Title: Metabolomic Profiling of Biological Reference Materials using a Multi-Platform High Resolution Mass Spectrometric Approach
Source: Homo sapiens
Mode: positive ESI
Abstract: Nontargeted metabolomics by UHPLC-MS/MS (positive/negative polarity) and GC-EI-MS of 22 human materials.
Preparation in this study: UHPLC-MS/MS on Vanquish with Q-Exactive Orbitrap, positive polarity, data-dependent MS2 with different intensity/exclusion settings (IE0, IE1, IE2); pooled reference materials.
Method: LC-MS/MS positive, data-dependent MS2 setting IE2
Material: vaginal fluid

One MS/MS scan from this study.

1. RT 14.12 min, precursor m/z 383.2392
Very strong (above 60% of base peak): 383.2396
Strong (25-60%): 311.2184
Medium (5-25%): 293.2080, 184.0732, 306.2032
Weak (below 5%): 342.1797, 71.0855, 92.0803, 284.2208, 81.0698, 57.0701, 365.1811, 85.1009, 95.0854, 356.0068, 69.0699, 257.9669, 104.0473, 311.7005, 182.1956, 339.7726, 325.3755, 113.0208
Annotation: By mass alone: 81.0698 C6H9+, 71.0855 C5H11+, 57.0701 C4H9+.
